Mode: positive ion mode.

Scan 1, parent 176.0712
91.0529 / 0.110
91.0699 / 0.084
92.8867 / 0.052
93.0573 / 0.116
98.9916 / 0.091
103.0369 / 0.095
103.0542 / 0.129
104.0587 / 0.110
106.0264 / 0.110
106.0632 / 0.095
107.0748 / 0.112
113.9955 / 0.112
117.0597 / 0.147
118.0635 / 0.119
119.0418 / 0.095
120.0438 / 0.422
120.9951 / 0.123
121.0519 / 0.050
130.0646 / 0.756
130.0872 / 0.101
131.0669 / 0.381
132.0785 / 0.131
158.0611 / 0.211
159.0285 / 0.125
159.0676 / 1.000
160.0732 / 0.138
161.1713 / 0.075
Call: Ion C10H10NO2+, likely [M+H]+ of C10H9NO2; structure open. Retention 3.0 min.
Peaks:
93.0573 = C6H7N+•
103.0542 = C8H7+ (C2H3NO2 lost)
120.0438 = C7H6NO+ (C3H4O lost)
130.0646 = C9H8N+ (CH2O2 lost)
159.0676 = C10H9NO+•

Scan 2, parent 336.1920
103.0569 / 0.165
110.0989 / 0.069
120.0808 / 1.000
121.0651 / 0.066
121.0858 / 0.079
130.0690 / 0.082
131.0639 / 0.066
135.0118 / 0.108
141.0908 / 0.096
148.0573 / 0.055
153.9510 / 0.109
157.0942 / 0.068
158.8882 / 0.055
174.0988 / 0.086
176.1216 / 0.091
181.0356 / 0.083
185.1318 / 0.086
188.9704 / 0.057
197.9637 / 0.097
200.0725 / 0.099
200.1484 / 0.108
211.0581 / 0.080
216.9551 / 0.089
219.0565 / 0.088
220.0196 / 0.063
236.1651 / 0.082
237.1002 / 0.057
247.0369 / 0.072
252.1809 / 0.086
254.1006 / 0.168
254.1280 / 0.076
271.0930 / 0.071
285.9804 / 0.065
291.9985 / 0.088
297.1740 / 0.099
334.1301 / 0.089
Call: Ion C17H26N3O4+, likely [M+H]+ of C17H25N3O4; structure open. Retention 3.4 min.
Peaks:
120.0808 = C8H10N+
121.0651 = C8H9O+
141.0908 = C8H13O2+ (C9H13N3O2 lost)
185.1318 = C14H17+ (C3H9N3O4 lost)
236.1651 = C14H22NO2+ (C3H4N2O2 lost)
254.1280 = C15H16N3O+ (C2H10O3 lost)

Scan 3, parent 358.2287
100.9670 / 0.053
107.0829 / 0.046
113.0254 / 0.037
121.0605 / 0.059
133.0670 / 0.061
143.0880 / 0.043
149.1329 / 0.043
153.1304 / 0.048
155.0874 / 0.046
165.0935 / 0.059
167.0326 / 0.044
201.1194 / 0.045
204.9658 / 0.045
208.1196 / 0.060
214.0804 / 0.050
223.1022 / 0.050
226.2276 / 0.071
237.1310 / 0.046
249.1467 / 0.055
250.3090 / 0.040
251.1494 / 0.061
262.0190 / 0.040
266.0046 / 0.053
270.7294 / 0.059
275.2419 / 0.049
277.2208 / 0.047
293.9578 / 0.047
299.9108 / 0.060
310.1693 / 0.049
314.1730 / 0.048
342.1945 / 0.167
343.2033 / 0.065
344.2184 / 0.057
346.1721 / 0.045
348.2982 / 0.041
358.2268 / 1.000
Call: [M]+ of C24H28N3, probably CNc1ccc(C(=C2C=CC(=[N+](C)C)C=C2)c2ccc(N(C)C)cc2)cc1. Retention 5.5 min.

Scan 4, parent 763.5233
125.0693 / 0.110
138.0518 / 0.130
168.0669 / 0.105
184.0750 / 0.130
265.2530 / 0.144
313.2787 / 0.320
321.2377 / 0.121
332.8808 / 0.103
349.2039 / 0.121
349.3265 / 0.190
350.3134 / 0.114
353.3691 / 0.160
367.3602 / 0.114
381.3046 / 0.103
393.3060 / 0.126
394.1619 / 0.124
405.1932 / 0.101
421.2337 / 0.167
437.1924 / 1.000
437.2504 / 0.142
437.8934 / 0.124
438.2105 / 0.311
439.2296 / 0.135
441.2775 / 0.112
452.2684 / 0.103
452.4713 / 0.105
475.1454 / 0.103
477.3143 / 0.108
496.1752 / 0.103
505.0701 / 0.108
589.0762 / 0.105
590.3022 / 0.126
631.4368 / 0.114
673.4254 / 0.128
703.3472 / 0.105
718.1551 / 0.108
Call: Tentatively the lipid PS 33:2 (C39H72NO10P, [M+NH4]+). Retention 6.1 min.
Peaks:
168.0669 = C11H8N2+•
184.0750 = C12H10NO+
265.2530 = C18H33O+
321.2377 = C15H33N2O5+
421.2337 = C20H38O7P+
437.1924 = C19H34O9P+

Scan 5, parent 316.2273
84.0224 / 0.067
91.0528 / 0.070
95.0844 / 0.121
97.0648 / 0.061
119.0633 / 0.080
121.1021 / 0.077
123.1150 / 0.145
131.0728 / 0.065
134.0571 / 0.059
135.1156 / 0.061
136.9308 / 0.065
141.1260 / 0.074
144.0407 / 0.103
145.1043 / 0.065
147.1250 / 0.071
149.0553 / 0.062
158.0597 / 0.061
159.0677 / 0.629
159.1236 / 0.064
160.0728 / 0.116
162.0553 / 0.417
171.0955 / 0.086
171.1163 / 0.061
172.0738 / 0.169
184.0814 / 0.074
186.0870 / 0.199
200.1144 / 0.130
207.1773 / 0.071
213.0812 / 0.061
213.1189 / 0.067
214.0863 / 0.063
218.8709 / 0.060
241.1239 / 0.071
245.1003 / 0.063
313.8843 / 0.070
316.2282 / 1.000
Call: Ion C20H30NO2+, likely [M+H]+ of C20H29NO2; structure open. Retention 6.6 min.

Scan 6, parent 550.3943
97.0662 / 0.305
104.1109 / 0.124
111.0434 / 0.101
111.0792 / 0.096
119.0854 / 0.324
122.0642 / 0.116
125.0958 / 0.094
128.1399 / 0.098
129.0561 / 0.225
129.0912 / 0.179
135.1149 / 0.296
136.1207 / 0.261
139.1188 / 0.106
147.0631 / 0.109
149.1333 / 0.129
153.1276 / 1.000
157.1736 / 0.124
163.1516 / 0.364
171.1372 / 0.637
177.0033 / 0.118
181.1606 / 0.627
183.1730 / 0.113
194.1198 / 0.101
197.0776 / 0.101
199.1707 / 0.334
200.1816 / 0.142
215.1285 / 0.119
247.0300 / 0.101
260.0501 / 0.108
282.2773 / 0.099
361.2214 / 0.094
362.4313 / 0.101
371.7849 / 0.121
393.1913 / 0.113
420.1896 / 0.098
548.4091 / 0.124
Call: Ion formula probably C28H56NO9+. Retention 7.4 min.

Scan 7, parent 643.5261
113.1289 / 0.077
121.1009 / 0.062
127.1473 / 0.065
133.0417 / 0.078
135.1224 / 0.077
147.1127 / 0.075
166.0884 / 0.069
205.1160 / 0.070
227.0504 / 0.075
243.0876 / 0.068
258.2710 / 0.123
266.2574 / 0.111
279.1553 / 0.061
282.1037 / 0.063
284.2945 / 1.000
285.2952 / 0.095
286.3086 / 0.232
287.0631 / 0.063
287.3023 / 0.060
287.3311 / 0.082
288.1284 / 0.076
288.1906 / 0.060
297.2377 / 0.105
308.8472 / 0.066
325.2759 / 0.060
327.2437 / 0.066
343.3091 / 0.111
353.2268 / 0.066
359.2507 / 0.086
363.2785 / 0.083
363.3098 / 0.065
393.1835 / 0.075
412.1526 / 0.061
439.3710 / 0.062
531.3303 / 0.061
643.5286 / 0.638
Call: Fragments with one fitting formula: 127.1473 C9H19+, 121.1009 C9H13+. Retention 8.3 min.

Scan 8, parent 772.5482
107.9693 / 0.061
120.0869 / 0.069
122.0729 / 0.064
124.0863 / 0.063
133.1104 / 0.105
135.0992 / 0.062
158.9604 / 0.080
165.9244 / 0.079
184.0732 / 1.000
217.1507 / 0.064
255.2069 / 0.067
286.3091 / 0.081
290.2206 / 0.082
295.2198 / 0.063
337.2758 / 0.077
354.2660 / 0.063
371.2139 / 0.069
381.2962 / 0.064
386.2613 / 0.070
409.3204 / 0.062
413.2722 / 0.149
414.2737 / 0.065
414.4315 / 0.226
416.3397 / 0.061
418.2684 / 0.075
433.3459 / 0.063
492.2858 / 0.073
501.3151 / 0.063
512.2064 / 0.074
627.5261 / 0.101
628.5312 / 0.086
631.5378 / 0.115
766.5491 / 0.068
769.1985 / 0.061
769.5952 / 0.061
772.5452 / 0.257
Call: Probably PC 34:3;O, C42H78NO9P, as [M+H]+. Retention 8.4 min.
Peaks:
184.0732 = C5H15NO4P+
286.3091 = C18H40NO+
414.4315 = C26H56NO2+
418.2684 = C21H41NO5P+
501.3151 = C23H50O9P+
628.5312 = C40H70NO4+ (C2H9O5P lost)
772.5452 = C42H79NO9P+ (precursor)

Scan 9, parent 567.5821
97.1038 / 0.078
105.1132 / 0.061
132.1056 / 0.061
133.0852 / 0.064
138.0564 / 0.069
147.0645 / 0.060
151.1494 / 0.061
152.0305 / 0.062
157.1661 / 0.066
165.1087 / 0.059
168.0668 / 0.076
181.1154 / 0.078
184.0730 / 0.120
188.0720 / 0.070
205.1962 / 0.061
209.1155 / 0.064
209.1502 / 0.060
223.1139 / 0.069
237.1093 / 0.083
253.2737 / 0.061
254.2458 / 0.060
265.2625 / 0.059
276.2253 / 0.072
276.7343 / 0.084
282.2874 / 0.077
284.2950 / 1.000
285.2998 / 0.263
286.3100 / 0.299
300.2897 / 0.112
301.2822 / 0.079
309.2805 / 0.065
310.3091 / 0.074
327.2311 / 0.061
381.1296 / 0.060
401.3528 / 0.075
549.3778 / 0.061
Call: The ion at 284.2950 would be the monomer if this is a proton-bound dimer. Tentative formulas, best first: C36H75N2O2+ 0.39. Fragments with one fitting formula: 105.1132 C3H13N4+. Retention 8.4 min.

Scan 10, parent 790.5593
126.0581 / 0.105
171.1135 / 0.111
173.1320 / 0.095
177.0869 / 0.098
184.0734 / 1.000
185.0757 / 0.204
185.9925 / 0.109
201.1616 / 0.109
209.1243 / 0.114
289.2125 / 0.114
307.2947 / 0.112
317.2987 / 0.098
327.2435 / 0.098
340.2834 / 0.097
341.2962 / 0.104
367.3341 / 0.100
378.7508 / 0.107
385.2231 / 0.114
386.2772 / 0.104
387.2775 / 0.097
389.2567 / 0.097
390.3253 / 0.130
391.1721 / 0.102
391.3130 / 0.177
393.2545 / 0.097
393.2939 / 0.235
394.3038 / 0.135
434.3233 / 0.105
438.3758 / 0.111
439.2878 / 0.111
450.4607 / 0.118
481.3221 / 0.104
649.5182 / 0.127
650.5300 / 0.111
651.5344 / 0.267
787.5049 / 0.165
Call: Tentatively the lipid PC 34:2;O2 (C42H81NO10P, [M]+). Retention 8.8 min.
Peaks:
173.1320 = C13H17+
184.0734 = C5H15NO4P+
340.2834 = C20H38NO3+
367.3341 = C27H43+
385.2231 = C20H33O7+
393.2545 = C23H38O3P+
649.5182 = C36H74O7P+ (C6H7NO3 lost)
650.5300 = C39H73NO4P+ (C3H8O6 lost)

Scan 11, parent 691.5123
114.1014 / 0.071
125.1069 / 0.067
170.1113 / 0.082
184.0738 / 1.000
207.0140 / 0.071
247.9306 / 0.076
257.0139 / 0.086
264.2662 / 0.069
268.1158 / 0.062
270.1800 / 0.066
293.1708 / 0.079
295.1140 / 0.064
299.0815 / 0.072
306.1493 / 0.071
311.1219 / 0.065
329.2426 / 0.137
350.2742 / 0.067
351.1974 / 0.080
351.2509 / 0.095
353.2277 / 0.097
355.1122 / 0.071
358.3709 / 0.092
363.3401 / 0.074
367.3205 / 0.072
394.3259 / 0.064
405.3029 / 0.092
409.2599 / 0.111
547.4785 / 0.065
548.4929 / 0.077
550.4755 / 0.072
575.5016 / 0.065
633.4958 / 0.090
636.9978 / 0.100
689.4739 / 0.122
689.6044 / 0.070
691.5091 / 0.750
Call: Fragments with one fitting formula: 125.1069 C7H13N2+, 114.1014 C5H12N3+. Retention 8.8 min.

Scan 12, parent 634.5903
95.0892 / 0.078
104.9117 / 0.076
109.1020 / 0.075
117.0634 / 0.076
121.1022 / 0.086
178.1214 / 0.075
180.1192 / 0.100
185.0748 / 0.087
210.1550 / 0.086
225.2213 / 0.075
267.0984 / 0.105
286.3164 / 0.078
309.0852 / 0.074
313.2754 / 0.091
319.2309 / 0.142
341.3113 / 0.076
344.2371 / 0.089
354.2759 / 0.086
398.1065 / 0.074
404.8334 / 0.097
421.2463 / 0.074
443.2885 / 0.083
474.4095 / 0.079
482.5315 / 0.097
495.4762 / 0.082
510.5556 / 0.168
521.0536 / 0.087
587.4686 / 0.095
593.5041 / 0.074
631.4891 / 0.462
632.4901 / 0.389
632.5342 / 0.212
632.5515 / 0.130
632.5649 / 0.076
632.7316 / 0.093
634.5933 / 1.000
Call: Fragments with one fitting formula: 109.1020 C8H13+. Retention 10.2 min.

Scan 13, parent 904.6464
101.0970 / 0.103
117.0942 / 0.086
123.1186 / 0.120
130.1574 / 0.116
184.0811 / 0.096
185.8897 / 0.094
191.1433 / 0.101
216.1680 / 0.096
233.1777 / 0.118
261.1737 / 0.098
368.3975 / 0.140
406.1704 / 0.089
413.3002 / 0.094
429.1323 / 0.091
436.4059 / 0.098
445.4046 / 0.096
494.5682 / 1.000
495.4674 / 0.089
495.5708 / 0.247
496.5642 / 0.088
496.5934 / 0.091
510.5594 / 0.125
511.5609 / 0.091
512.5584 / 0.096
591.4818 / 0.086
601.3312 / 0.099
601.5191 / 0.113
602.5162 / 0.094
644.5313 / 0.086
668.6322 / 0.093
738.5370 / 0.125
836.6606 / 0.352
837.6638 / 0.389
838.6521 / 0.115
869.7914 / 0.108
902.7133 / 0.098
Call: Fragments with one fitting formula: 101.0970 C6H13O+. Retention 10.8 min.

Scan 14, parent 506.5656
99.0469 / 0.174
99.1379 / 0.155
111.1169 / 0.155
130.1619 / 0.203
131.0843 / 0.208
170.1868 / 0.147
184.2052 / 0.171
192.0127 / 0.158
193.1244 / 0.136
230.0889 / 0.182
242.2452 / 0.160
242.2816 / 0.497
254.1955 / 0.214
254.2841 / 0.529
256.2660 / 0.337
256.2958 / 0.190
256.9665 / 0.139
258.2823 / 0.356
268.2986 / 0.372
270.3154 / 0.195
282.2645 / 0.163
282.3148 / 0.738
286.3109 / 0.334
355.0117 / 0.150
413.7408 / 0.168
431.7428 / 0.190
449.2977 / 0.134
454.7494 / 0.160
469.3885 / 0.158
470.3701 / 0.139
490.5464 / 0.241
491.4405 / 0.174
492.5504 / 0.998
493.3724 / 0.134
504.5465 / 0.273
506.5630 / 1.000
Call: Ion formula probably C35H72N+. Retention 10.8 min.

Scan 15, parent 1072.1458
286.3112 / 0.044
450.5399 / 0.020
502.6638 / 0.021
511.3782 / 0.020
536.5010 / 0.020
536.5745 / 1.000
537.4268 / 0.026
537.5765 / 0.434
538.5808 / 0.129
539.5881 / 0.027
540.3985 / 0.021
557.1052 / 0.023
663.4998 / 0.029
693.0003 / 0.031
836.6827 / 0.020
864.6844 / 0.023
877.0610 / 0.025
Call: Ion formula probably C72H147N2O2+. This ion alone may not settle the call. Much of the strong signal is not assigned to this ion. Retention 10.9 min.

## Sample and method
Species named by the depositors: Pseudomonas aeruginosa group
Instrument: maXis
Sample metadata: health: cystic fibrosis; setting: pH 6.5; material: sputum culture in artificial CF medium
Data set: WinCF pH Experiments
MassIVE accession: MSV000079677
